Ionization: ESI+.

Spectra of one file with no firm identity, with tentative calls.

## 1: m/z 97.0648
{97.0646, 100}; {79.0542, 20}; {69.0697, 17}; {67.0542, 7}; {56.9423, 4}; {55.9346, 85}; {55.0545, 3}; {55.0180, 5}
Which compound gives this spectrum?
Likely formula C6H8O ([M+H]+, ion C6H9O+).

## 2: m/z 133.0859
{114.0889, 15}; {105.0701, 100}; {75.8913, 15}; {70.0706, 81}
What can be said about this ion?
Likely formula C6H12O3 ([M+H]+, ion C6H13O3+). Much of the strong signal is not assigned to this ion.

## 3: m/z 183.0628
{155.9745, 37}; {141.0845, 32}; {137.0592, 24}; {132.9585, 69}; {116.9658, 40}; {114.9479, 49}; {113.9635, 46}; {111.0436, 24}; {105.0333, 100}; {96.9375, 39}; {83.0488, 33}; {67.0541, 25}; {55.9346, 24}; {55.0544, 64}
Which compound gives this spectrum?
Low-mass fragments fit 67.0541 C5H7+, 55.0544 C4H7+.

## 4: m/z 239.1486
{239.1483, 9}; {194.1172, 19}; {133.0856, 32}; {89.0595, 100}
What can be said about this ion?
Likely pentaethylene glycol, OCCOCCOCCOCCOCCO (C10H22O6, [M+H]+).
Candidates for C10H22O6 [M+H]+, with the chance of each: pentaethylene glycol, OCCOCCOCCOCCOCCO (88%); not listed (12%)
Fragment ions: m/z 89.0595 C4H9O2+ from *CCOCCO; m/z 133.0856 C6H13O3+ from *CCOCCOCCO; m/z 239.1483 precursor

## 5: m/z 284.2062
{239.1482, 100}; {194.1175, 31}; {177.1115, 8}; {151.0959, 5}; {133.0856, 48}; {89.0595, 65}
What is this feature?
Tentatively 3,6,9,12,15-Pentaoxaheptadecan-1-ol, CCOCCOCCOCCOCCOCCO (C12H26O6, [M+NH4]+). Class: Organooxygen compounds.
Candidates for C12H26O6 [M+NH4]+, with the chance of each: 3,6,9,12,15-Pentaoxaheptadecan-1-ol, CCOCCOCCOCCOCCOCCO (53%); not listed (47%)
Fragment ions: m/z 89.0595 C4H9O2+ loss of C8H21NO4; m/z 133.0856 C6H13O3+ loss of C6H17NO3; m/z 151.0959 C6H15O4+ loss of C6H15NO2; m/z 239.1482 C10H23O6+ loss of C2H7N

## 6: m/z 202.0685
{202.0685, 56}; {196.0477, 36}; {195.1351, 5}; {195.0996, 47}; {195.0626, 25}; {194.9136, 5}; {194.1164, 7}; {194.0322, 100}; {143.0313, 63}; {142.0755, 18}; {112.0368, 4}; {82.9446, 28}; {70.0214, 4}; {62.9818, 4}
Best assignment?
Ion formula probably C6H13NNaO5+. The call may need more than this one scan. Much of the strong signal is not assigned to this ion.

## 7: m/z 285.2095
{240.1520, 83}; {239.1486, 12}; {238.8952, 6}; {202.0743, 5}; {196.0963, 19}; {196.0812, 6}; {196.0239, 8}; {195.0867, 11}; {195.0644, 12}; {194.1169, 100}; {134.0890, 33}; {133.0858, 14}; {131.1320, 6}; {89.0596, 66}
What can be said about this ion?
Precursor loses C2H7N to 240.1520.

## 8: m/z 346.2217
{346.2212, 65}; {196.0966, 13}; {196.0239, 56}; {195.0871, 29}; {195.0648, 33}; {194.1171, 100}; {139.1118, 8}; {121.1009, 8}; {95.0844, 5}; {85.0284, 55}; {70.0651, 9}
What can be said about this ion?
Ion formula probably C17H32NO6+. The call may need more than this one scan. Much of the strong signal is not assigned to this ion.

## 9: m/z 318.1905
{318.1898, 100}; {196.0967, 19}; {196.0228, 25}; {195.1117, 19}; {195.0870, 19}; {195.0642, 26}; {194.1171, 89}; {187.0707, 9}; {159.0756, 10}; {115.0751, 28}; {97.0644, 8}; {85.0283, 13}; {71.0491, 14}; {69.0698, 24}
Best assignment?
Ion formula probably C15H28NO6+. The call may need more than this one scan.

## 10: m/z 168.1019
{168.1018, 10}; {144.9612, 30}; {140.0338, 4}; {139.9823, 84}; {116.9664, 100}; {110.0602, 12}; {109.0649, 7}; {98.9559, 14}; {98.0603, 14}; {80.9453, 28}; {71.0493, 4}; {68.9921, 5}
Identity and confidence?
Ion formula probably C9H14NO2+. Much of the strong signal is not assigned to this ion.

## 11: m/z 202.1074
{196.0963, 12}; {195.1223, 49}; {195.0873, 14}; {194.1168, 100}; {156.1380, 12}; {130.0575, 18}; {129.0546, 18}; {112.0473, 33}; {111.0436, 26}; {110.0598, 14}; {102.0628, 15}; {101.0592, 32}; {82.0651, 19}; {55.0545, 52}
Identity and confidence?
Ion formula probably C9H16NO4+. The call may need more than this one scan. Much of the strong signal is not assigned to this ion.

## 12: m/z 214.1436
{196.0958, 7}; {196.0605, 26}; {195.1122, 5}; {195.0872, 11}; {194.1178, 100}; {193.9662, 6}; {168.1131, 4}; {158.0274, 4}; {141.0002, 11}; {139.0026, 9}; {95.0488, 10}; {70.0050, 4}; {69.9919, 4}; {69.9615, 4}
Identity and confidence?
Ion formula C11H20NO3+; adduct and structure open.

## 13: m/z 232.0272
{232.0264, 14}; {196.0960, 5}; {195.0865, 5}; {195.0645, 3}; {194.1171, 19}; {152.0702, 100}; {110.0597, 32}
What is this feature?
Tentatively Paracetamol sulfate, CC(=O)Nc1ccc(OS(=O)(=O)O)cc1 (C8H9NO5S, [M+H]+).
Candidates for C8H9NO5S [M+H]+, with the chance of each: Paracetamol sulfate, CC(=O)Nc1ccc(OS(=O)(=O)O)cc1 (64%); not listed (36%)
Fragment ions: m/z 110.0597 C6H8NO+ loss of C2H2O4S; m/z 152.0702 C8H10NO2+ loss of SO3; m/z 232.0264 precursor

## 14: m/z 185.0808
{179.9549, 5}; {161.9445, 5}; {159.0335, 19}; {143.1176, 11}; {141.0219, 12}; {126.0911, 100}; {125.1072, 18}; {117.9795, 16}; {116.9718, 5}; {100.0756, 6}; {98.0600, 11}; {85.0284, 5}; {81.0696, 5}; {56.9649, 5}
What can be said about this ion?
Ion formula probably C9H13O4+. The call may need more than this one scan. Much of the strong signal is not assigned to this ion.

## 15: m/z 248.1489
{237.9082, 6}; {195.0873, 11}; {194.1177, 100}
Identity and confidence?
Ion formula probably C11H22NO5+.
Fragment ions: m/z 194.1177 C11H16NO2+ loss of 3 H2O

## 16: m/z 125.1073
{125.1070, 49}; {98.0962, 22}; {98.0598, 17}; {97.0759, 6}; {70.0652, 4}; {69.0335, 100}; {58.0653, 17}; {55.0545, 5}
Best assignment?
Ion formula C7H13N2+; adduct and structure open. Much of the strong signal is not assigned to this ion.

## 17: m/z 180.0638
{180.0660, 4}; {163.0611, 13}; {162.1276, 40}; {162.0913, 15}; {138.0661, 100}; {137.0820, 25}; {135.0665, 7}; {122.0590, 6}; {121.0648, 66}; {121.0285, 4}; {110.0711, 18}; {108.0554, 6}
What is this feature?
Low-mass fragments fit 138.0661 C6H8N3O+, 135.0665 C6H7N4+, 121.0648 C8H9O+, 110.0711 C5H8N3+, 108.0554 C5H6N3+. Often a marker: 110.0711 (histidine immonium); isomers are possible.

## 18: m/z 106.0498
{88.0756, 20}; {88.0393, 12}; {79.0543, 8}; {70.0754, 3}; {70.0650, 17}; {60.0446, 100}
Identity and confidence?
Likely SERINE, NC(CO)C(=O)O (C3H7NO3, [M+H]+). Class: Carboxylic acids and derivatives.
Candidates for C3H7NO3 [M+H]+, with the chance of each: SERINE, NC(CO)C(=O)O (85%); not listed (15%)
Fragment ions: m/z 60.0446 C2H6NO+ loss of CH2O2; m/z 88.0393 C3H6NO2+ loss of H2O

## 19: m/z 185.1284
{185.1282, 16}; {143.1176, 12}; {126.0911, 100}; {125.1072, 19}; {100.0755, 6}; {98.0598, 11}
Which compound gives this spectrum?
Likely N-[3-(2-oxopyrrolidin-1-yl)propyl]acetamide, CC(=O)NCCCN1CCCC1=O (C9H16N2O2, [M+H]+). Class: Pyrrolidines.
Candidates for C9H16N2O2 [M+H]+, with the chance of each: N-[3-(2-oxopyrrolidin-1-yl)propyl]acetamide, CC(=O)NCCCN1CCCC1=O (77%); not listed (23%)
Fragment ions: m/z 98.0598 C5H8NO+ loss of C4H9NO; m/z 100.0755 C5H10NO+ loss of C4H7NO; m/z 125.1072 C7H13N2+ loss of C2H4O2; m/z 126.0911 C7H12NO+ from *CCCN1CCCC1=O; m/z 143.1176 C7H15N2O+ loss of C2H2O; m/z 185.1282 precursor

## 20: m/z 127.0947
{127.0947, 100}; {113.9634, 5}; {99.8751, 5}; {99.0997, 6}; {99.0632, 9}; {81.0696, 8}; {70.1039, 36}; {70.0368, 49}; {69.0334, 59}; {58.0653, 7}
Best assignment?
Precursor loses CO to 99.0997, C2H4 to 99.0632. Low-mass fragments fit 58.0653 C3H8N+.

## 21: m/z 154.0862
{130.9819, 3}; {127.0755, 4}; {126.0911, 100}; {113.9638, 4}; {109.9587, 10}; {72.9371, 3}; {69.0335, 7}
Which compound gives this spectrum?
Likely Levetiracetam acid, CCC(C(=O)O)N1CCCC1=O (C8H13NO3, [M+H-H2O]+).
Candidates for C8H13NO3 [M+H-H2O]+, with the chance of each: Levetiracetam acid, CCC(C(=O)O)N1CCCC1=O (80%); not listed (20%)
Fragment ions: m/z 69.0335 C4H5O+ loss of C4H7NO; m/z 126.0911 C7H12NO+ loss of CO; m/z 127.0755 C7H11O2+ loss of HCN

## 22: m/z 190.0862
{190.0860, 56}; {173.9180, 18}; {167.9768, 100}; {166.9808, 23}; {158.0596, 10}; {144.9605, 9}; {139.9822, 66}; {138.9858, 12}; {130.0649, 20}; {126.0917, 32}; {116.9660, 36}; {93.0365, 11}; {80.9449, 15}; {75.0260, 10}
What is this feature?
Likely inorganic or metal-containing ion.

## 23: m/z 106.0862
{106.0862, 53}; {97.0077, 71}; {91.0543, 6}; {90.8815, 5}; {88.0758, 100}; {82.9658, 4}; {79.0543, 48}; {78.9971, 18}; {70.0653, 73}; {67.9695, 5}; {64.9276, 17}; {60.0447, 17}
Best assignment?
Tentatively Diethanolamine, OCCNCCO (C4H11NO2, [M+H]+). The call may need more than this one scan.
Candidates for C4H11NO2 [M+H]+, with the chance of each: Diethanolamine, OCCNCCO (61%); not listed (39%)
Fragment ions: m/z 60.0447 C2H6NO+ loss of C2H6O; m/z 70.0653 C4H8N+ loss of 2 H2O; m/z 88.0758 C4H10NO+ loss of H2O; m/z 106.0862 precursor

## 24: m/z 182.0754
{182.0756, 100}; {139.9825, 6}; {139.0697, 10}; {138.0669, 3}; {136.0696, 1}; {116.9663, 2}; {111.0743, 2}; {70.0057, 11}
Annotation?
Precursor loses HNCO to 139.0697, CH2O2 to 136.0696.

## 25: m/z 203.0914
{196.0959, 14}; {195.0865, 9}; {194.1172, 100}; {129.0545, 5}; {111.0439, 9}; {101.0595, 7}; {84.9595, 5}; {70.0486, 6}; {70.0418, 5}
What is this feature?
Ion formula probably C9H15O5+. Much of the strong signal is not assigned to this ion.

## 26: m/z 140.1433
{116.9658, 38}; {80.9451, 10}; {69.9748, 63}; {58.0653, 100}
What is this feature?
Likely formula C9H17N ([M+H]+, ion C9H18N+).

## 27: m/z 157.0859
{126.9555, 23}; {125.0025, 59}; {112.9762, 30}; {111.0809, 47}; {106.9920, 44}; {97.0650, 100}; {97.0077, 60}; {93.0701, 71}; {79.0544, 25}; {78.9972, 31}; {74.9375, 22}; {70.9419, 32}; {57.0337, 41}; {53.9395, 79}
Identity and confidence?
Ion formula probably C8H13O3+. Much of the strong signal is not assigned to this ion.

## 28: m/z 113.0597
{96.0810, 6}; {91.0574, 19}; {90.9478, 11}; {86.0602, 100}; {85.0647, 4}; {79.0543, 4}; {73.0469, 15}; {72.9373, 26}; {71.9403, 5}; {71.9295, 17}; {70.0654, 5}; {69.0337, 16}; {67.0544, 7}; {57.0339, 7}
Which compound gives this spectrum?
Likely formula C6H8O2 ([M+H]+, ion C6H9O2+). Much of the strong signal is not assigned to this ion.

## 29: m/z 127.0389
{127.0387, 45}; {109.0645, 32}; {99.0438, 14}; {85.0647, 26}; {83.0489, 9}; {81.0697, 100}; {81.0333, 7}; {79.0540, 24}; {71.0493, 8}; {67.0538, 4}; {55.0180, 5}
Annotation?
Ion formula C6H7O3+; adduct and structure open. Much of the strong signal is not assigned to this ion.
